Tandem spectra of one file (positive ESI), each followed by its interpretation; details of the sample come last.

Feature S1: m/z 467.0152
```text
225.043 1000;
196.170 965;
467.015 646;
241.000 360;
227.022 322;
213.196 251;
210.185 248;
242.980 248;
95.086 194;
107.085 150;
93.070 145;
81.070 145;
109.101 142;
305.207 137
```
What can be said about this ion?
By mass alone: 109.101 C8H13+, 107.085 C8H11+, 95.086 C7H11+, 93.070 C7H9+, 81.070 C6H9+. Elutes at 607 s.

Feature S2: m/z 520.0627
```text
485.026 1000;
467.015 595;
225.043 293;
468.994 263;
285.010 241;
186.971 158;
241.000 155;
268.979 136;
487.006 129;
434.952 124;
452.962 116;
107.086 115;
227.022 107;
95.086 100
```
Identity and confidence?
Losses from the precursor: H2O + NH3 to 485.026. By mass alone: 107.086 C8H11+, 95.086 C7H11+. Elutes at 607 s.

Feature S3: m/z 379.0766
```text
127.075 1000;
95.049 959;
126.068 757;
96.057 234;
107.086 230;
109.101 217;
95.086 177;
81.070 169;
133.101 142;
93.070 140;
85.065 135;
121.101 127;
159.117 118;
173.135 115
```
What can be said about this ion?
By mass alone: 159.117 C12H15+, 133.101 C10H13+, 127.075 C7H11O2+, 121.101 C9H13+, 109.101 C8H13+, 107.086 C8H11+, 95.086 C7H11+, 95.049 C6H7O+, 93.070 C7H9+, 85.065 C5H9O+, 81.070 C6H9+. Candidate ion formulas, none certain: C16H20BrN4O2+ (score 0.18, explains 96%); C16H15N2O9+ (score 0.15, explains 96%); C12H21NaO10P+ (score 0.13, explains 96%). Elutes at 608 s.

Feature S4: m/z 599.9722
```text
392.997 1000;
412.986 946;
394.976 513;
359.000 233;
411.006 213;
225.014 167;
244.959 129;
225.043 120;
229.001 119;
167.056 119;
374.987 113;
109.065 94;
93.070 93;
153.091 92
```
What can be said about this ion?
By mass alone: 167.056 C6H7N4O2+, 109.065 C7H9O+, 93.070 C7H9+. Elutes at 608 s.

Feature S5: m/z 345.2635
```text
277.216 1000 <C18H29O2+ (CH8O3 lost)>;
113.096 681 <C7H13O+>;
121.101 647 <C9H13+>;
95.086 613 <C7H11+>;
309.243 581 <C19H33O3+ (2 H2O lost)>;
139.112 576 <C9H15O+>;
85.101 569 <C6H13+>;
165.127 389 <C11H17O+>;
81.070 366 <C6H9+>;
295.227 337 <C18H31O3+ (CH6O2 lost)>;
147.117 329 <C11H15+>;
93.070 325 <C7H9+>;
149.096 299 <C10H13O+>;
185.117 256 <C10H17O3+>
```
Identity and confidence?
Tentatively the lipid FA 18:1;O3 methyl ester (C19H36O5, [M+H]+). Elutes at 609 s.

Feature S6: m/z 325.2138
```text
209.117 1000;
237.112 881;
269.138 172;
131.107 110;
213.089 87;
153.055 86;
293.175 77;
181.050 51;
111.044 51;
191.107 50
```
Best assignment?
Best ion formula, uncertain: C15H34O5P+. A better scan would help confirm this. Much of the strong signal is not assigned to this ion. Elutes at 610 s.

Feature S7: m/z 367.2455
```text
367.246 1000 <C19H36NaO5+ (precursor)>;
228.168 106;
168.138 63;
227.164 43 <C13H23O3+>;
278.220 38;
95.086 38 <C7H11+>;
109.101 29 <C8H13+>;
81.070 27 <C6H9+>;
107.086 27 <C8H11+>;
214.152 25;
185.164 23;
121.101 23 <C9H13+>;
93.070 23 <C7H9+>;
349.258 21
```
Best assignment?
Best ion formula, uncertain: C19H36NaO5+. Elutes at 610 s.

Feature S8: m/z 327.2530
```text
98.984 1000;
310.311 718;
95.086 438 <C7H11+>;
121.101 340 <C9H13+>;
81.070 324 <C6H9+>;
93.070 310 <C7H9+>;
309.187 288;
107.086 286 <C8H11+>;
109.101 254 <C8H13+>;
135.080 253 <C9H11O+>;
277.217 250 <C18H29O2+ (CH6O2 lost)>;
131.086 220 <C10H11+>;
239.119 200;
113.096 199 <C7H13O+>
```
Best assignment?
Ion C19H35O4+, likely [M+H]+ of C19H34O4; structure open. Elutes at 611 s.

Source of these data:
Source given for the study: environmental samples
Acquired on: Q Exactive
Study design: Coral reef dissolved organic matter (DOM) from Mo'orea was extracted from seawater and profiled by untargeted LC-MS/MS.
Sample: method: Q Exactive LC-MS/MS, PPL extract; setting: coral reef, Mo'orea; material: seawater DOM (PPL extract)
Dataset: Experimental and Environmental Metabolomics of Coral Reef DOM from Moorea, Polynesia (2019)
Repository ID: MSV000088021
